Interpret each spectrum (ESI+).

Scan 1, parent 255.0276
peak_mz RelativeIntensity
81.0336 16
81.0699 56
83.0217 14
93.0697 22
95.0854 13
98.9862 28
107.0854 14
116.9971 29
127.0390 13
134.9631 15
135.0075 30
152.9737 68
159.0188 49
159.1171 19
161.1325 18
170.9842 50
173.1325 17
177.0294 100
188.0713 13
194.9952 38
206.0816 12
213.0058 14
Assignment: Fragments with one fitting formula: 127.0390 C6H7O3+, 81.0336 C5H5O+. Observed at 333 s.

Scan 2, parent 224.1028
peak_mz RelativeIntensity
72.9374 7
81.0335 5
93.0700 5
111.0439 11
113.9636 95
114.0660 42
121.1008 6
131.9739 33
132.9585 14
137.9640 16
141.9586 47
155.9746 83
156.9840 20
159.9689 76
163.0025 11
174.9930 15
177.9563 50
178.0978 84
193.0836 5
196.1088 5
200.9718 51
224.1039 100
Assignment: Best ion formula, uncertain: C10H14N3O3+. This spectrum alone may not be enough to confirm it. Some main peaks are unassigned, so the spectrum may be mixed. Observed at 333 s.

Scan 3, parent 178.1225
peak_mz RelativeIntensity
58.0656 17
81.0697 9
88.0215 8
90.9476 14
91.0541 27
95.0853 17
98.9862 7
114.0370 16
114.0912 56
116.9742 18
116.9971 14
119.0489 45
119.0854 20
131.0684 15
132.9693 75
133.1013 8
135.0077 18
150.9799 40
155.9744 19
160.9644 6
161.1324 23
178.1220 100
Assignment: Best ion formula, uncertain: C11H16NO+. Observed at 334 s.

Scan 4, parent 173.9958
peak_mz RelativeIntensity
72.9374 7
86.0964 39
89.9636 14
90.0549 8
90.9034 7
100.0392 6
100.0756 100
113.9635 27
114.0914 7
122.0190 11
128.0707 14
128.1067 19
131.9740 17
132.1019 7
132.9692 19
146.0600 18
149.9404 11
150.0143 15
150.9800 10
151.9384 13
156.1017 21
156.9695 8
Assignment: Unknown. Observed at 336 s.

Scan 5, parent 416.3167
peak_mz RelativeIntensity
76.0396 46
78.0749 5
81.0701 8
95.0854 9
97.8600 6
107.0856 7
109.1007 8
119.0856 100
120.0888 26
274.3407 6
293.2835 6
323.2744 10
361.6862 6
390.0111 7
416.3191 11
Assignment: [M+H-H2O]+ of C26H43NO4, probably Glycolithocholic acid, CC(CCC(=O)NCC(=O)O)C1CCC2C3CCC4CC(O)CCC4(C)C3CCC12C. Class: Steroids and steroid derivatives. This scan alone may not settle the call. Confidence 0.71. Observed at 336 s.
Structure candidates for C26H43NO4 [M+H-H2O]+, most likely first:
Glycolithocholic acid, CC(CCC(=O)NCC(=O)O)C1CCC2C3CCC4CC(O)CCC4(C)C3CCC12C 0.71
not listed 0.29
Fragment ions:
416.3191 precursor
323.2744 C24H35+ (loss of C2H7NO3)
293.2835 C20H37O+ (loss of C6H5NO2)
119.0856 C9H11+
109.1007 C8H13+
107.0856 C8H11+
95.0854 C7H11+
81.0701 C6H9+
76.0396 C2H6NO2+

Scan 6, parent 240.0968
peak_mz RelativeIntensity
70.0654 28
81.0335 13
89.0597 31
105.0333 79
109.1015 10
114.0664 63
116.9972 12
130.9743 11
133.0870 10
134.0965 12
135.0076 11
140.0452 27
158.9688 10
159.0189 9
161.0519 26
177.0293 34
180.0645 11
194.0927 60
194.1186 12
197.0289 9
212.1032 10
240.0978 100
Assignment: Best ion formula, uncertain: C10H14N3O4+. Confidence 0.52. Observed at 336 s.
Fragment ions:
240.0978 precursor
212.1032 C9H14N3O3+ (loss of CO)
194.0927 C9H12N3O2+ (loss of CH2O2)
180.0645 C9H10NO3+ (loss of CH4N2O)
177.0293 C8H5N2O3+ (loss of C2H9NO)
140.0452 C5H6N3O2+ (loss of C5H8O2)
134.0965 C9H12N+ (loss of CH2N2O4)
114.0664 C4H8N3O+ (loss of C6H6O3)
109.1015 C8H13+ (loss of C2HN3O4)
105.0333 C7H5O+ (loss of C3H9N3O3)
89.0597 C4H9O2+ (loss of C6H5N3O2)
81.0335 C5H5O+ (loss of C5H9N3O3)
70.0654 C4H8N+ (loss of C6H6N2O4)

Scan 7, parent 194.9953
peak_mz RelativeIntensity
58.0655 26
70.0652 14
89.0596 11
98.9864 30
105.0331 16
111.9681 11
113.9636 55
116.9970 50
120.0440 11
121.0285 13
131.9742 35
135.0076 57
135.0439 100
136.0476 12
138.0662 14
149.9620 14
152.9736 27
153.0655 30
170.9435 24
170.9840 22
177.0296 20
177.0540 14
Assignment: Probably not a sample metabolite as such: calcium adduct ion, CaC2H8N4O2Cl+. Confidence 0.63. Observed at 337 s.

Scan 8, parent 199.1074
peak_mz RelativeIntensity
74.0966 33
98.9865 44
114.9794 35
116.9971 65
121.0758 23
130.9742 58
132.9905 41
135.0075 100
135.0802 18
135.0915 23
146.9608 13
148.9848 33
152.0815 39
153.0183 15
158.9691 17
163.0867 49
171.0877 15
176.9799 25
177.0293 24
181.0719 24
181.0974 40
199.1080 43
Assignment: Best ion formula, uncertain: C9H15N2O3+. This ion alone may not settle the call. Some main peaks are unassigned, so the spectrum may be mixed. Observed at 338 s.

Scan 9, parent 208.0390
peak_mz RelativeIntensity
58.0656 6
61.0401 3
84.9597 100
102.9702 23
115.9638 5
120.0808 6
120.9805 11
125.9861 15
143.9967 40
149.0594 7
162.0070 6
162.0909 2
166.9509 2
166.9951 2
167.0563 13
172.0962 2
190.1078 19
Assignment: Probably not a sample metabolite as such: calcium adduct ion, CaC7H10N3O2+. Confidence 0.80. Observed at 339 s.

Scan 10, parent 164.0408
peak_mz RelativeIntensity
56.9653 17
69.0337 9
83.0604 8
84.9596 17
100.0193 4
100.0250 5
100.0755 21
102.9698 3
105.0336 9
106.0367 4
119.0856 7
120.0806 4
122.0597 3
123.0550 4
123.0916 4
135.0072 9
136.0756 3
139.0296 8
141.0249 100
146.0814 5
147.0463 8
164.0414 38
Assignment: No confident match or formula. Observed at 339 s.

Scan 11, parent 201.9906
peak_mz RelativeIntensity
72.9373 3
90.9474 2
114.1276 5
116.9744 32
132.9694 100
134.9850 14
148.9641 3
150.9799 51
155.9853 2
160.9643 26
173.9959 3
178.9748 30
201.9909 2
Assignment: Likely inorganic or metal-containing ion. Confidence 0.80. Observed at 340 s.

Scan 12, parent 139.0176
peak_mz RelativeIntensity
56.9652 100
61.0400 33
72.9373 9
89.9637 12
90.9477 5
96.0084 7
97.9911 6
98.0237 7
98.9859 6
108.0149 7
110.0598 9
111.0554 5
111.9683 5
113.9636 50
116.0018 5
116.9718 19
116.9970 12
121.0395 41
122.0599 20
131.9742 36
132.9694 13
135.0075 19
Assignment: Likely inorganic or metal-containing ion. This scan alone may not settle the call. Confidence 0.78. Observed at 341 s.

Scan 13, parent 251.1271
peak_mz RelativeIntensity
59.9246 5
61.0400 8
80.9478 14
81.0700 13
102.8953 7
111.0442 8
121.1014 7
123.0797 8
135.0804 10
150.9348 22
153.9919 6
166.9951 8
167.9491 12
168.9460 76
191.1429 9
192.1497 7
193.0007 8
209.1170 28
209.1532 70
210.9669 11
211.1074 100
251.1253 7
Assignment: Best ion formula, uncertain: C14H19O4+. This scan alone may not settle the call. Some main peaks are unassigned, so the spectrum may be mixed. Observed at 341 s.

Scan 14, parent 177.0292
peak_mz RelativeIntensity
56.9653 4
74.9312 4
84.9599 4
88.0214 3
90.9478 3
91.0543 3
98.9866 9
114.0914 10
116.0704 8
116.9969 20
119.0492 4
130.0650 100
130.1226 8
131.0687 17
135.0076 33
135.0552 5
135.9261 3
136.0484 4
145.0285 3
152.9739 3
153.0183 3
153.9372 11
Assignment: No confident match or formula. Observed at 341 s.

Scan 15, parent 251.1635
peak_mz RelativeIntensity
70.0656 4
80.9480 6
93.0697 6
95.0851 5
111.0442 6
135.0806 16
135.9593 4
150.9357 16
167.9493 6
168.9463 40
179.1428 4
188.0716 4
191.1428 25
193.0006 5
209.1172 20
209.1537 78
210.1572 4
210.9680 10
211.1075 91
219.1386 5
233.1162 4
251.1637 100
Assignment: C15H23O3+; most likely C15H22O3 as [M+H]+. No structure assigned. Observed at 342 s.

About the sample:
Organism or sample type: Homo sapiens
Acquired on: Q Exactive
Material: urine
Method: C18 RP-UHPLC, positive mode, Q Exactive
Clinical group: no diabetes, overweight
Dataset: IIN - Seed Urine Data
Tags: Urine, Diabetes, Human
MassIVE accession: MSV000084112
